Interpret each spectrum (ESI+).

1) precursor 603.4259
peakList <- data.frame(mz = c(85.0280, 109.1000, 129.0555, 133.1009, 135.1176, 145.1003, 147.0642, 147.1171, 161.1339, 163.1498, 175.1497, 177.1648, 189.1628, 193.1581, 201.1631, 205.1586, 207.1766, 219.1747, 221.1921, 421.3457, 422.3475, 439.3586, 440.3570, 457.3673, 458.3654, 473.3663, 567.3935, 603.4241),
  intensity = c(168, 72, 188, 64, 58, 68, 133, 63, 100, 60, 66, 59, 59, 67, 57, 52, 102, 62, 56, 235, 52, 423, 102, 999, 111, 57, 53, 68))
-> Precursor loses C6H10O4 to 457.3673. Fragments: 457.3673 C30H49O3+, 439.3586 C30H47O2+, 421.3457 C30H45O+. Likely formula C36H58O7 ([M+H]+, ion C36H59O7+). Class: Prenol lipids. (p = 0.84). RT 360 s.

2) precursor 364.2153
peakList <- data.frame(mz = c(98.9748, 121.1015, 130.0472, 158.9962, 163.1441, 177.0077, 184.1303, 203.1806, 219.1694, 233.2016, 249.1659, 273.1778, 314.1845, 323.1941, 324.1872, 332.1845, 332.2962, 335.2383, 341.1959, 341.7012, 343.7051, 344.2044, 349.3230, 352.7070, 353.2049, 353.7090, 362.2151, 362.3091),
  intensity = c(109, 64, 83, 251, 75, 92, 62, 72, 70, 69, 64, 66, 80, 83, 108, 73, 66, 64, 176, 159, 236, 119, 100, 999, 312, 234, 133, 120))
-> Low-mass fragments fit 163.1441 C7H19N2O2+, 121.1015 C9H13+. RT 360 s.

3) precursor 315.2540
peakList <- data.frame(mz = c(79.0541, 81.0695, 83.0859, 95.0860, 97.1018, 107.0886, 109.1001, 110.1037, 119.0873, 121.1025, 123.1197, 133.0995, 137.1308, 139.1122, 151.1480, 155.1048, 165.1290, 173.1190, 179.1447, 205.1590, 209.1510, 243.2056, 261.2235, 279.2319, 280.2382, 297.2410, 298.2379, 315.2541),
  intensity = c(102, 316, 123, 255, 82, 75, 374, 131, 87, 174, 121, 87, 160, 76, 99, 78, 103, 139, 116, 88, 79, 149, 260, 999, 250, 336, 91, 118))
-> Precursor loses 2 H2O to 279.2319, 3 H2O to 261.2235. Ion formula probably C18H35O4+. This ion alone may not settle the call. (p = 0.83). RT 362 s.

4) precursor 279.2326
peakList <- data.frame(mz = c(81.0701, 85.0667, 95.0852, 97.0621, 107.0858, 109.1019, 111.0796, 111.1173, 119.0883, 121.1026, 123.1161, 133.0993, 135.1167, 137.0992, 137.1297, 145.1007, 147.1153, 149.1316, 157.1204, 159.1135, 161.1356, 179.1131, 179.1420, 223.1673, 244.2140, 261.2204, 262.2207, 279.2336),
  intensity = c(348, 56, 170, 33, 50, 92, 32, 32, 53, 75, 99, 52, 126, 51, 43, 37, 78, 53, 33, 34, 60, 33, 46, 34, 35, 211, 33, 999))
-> Fragments: 261.2204 C18H29O+, 95.0852 C7H11+, 81.0701 C6H9+. Probably FA 18:3, C18H30O2, as [M+H]+. (p = 0.77). RT 363 s.

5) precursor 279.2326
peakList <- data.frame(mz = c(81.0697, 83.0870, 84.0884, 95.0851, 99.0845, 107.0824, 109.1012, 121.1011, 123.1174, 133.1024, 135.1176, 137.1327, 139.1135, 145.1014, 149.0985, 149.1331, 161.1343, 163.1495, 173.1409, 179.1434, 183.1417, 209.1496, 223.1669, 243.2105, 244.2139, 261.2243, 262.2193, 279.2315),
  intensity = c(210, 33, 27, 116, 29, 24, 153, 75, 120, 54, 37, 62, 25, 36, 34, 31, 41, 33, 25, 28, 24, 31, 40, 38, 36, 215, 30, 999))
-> Precursor loses 2 H2O to 243.2105. Assigned ions: 123.1174 C9H15+, 109.1012 C8H13+, 95.0851 C7H11+, 81.0697 C6H9+. Composition C18H31O2+; not identified further. Class: Fatty Acyls. (p = 1.00). RT 365 s.

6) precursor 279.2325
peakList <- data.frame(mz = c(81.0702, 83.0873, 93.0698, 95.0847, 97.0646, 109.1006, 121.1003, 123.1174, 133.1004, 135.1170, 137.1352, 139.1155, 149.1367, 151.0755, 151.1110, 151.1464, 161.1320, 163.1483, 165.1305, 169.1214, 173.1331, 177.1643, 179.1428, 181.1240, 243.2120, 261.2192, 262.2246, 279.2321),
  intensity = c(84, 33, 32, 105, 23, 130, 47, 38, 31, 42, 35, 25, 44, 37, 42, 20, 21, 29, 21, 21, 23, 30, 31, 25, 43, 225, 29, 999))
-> Precursor loses 2 H2O to 243.2120. Fragments: 109.1006 C8H13+, 95.0847 C7H11+, 81.0702 C6H9+. Composition C18H31O2+; not identified further. Class: Fatty Acyls. (p = 1.00). RT 366 s.

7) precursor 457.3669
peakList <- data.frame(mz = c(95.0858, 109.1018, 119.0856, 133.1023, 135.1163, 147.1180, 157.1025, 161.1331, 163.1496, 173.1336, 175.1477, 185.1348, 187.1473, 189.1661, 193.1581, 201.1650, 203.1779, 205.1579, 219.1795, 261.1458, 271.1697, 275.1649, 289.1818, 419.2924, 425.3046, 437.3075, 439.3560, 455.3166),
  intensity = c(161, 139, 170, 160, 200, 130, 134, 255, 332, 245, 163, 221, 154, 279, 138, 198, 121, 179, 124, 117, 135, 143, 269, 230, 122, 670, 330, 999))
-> Precursor loses H2O to 439.3560. Assigned ions: 439.3560 C30H47O2+, 289.1818 C18H25O3+. Composition C30H49O3+; not identified further. (p = 0.94). RT 368 s.

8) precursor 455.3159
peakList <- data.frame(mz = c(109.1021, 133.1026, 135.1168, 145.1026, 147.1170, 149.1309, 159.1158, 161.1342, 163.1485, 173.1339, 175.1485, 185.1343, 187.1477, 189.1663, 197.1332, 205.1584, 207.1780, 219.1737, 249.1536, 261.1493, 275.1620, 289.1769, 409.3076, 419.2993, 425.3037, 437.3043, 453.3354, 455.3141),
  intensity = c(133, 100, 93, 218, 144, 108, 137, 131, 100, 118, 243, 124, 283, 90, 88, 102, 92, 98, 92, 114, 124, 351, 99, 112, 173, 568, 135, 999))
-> Precursor loses H2O to 437.3043, CH2O to 425.3037. Fragments: 437.3043 C29H41O3+, 425.3037 C28H41O3+, 187.1477 C14H19+, 175.1485 C13H19+, 147.1170 C11H15+, 109.1021 C8H13+. Composition C29H43O4+; not identified further. RT 371 s.

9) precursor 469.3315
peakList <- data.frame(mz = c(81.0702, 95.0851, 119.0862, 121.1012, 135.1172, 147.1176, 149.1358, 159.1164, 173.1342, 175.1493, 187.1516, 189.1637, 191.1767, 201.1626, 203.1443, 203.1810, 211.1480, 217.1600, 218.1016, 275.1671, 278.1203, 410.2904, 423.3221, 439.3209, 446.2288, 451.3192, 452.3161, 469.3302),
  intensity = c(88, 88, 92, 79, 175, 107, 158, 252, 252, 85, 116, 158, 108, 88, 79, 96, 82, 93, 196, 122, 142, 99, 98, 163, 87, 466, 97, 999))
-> Precursor loses CH2O to 439.3209. Assigned ions: 451.3192 C30H43O3+, 439.3209 C29H43O3+, 159.1164 C12H15+, 135.1172 C10H15+. Composition C30H45O4+; not identified further. RT 372 s.

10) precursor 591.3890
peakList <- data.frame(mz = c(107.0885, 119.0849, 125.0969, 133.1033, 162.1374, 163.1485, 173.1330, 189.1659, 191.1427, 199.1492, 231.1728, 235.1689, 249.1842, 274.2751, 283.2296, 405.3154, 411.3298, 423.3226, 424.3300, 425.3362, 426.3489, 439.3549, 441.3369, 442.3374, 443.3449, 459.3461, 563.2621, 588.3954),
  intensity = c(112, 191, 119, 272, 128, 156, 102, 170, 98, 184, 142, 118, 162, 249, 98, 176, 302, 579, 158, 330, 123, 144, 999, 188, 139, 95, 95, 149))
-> Composition C34H55O8+; not identified further. This scan alone may not settle the call. RT 373 s.

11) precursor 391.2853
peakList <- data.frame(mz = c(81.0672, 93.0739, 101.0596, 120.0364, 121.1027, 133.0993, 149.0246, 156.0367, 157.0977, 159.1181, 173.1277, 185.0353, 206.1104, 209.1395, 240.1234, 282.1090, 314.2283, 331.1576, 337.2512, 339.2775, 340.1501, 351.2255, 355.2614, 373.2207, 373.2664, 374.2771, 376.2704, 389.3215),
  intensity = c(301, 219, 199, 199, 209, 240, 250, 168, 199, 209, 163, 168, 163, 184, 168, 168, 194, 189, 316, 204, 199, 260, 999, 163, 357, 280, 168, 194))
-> Fragments: 337.2512 C24H33O+, 159.1181 C12H15+, 149.0246 C8H5O3+. Composition C24H39O4+; not identified further. Much of the strong signal is not assigned to this ion. RT 374 s.

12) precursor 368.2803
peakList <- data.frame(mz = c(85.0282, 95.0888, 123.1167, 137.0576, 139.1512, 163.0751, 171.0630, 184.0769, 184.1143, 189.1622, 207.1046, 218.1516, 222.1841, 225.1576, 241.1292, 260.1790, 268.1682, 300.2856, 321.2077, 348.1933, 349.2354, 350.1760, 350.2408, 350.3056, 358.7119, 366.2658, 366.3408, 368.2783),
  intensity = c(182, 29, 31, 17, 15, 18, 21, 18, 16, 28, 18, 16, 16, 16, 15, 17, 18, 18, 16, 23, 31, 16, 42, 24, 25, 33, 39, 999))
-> Ion formula probably C21H38NO4+. RT 375 s.

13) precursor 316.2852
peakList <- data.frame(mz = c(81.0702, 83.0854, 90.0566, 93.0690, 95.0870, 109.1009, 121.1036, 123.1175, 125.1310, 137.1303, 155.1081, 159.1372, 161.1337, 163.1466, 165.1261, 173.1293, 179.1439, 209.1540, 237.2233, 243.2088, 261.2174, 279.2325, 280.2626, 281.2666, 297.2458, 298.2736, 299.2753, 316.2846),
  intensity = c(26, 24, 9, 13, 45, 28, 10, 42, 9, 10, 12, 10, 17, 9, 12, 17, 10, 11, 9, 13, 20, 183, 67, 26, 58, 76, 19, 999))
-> Precursor loses H2O to 298.2736. Fragment formulas: 298.2736 C18H36NO2+, 280.2626 C18H34NO+, 123.1175 C9H15+, 109.1009 C8H13+. Likely formula C18H37NO3 ([M+H]+, ion C18H38NO3+). RT 377 s.

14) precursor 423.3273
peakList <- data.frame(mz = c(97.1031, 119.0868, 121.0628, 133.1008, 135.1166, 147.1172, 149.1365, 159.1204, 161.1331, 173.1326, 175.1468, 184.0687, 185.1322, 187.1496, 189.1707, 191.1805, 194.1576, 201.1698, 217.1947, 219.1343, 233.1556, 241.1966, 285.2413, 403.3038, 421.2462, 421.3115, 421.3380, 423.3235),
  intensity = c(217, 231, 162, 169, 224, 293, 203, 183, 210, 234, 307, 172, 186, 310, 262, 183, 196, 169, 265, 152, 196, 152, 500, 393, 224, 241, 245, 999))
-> Composition C29H43O2+; not identified further. This scan alone may not settle the call. Much of the strong signal is not assigned to this ion. RT 377 s.

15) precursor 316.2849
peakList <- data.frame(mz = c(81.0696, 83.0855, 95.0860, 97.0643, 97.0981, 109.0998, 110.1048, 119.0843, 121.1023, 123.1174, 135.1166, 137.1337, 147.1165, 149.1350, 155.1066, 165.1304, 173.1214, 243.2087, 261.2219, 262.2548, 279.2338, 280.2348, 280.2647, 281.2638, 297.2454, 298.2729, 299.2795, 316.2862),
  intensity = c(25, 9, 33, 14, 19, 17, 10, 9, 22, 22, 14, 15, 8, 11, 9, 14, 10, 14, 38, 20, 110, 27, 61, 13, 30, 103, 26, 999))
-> Precursor loses 2 H2O to 280.2647, 3 H2O to 262.2548. Assigned ions: 298.2729 C18H36NO2+, 280.2647 C18H34NO+. Likely formula C18H37NO3 ([M+H]+, ion C18H38NO3+). (p = 0.80). RT 378 s.

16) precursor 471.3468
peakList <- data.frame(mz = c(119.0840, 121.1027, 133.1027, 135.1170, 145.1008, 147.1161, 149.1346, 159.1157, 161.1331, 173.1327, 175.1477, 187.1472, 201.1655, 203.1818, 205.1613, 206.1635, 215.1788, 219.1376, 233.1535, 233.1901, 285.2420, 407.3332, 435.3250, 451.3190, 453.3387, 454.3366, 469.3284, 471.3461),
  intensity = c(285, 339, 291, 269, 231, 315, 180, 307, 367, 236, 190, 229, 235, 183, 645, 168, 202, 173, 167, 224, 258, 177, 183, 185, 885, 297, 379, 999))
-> Precursor loses H2O to 453.3387, 2 H2O to 435.3250, CH2O2 + H2O to 407.3332. Peaks explained: 453.3387 C30H45O3+, 285.2420 C17H33O3+, 173.1327 C13H17+, 161.1331 C12H17+, 147.1161 C11H15+, 135.1170 C10H15+. Likely formula C30H46O4 ([M+H]+, ion C30H47O4+). (p = 0.83). RT 378 s.
Possible structures for C30H46O4 [M+H]+ (probability): C=C(C)C1CCC2(C(=O)O)CCC3(C)C(CCC4C5(C)CCC(=O)C(C)(C)C5C(O)CC43C)C12: 18% | not listed: 82%

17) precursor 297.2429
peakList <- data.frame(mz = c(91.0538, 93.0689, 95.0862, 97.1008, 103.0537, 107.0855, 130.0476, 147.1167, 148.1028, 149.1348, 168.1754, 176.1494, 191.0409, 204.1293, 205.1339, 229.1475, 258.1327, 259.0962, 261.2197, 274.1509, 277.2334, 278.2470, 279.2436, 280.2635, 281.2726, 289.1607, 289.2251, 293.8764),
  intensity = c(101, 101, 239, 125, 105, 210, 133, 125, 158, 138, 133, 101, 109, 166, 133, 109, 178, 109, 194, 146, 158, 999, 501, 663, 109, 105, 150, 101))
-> Ion formula probably C18H33O3+. Much of the strong signal is not assigned to this ion. RT 379 s.

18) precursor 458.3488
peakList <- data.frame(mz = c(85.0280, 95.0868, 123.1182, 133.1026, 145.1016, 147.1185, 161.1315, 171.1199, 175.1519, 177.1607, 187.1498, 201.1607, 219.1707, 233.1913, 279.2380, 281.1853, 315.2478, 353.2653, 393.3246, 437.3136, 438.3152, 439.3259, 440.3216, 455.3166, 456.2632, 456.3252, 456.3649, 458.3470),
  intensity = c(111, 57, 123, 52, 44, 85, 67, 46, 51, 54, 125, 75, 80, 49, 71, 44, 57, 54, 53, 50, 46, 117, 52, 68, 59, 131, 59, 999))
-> Composition C25H48NO6+; not identified further. This scan alone may not settle the call. RT 381 s.

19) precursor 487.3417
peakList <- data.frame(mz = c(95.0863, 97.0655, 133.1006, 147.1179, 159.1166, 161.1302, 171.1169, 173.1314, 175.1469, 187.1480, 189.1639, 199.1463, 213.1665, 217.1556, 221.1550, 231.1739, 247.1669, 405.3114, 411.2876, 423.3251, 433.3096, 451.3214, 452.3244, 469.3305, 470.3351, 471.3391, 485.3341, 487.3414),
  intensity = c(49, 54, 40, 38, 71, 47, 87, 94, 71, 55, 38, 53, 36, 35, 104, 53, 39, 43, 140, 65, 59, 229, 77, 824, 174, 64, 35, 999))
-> Precursor loses H2O to 469.3305, 2 H2O to 451.3214. Likely formula C30H46O5 ([M+H]+, ion C30H47O5+). (p = 0.85). RT 382 s.
Possible structures for C30H46O5 [M+H]+ (probability): Quillaic acid, CC1(C)CCC2(C(=O)O)C(O)CC3(C)C(=CCC4C5(C)CCC(O)C(C)(C=O)C5CCC43C)C2C1: 17% | not listed: 83%

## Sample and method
Species: Mus musculus
Mass spectrometer: maXis
Preparation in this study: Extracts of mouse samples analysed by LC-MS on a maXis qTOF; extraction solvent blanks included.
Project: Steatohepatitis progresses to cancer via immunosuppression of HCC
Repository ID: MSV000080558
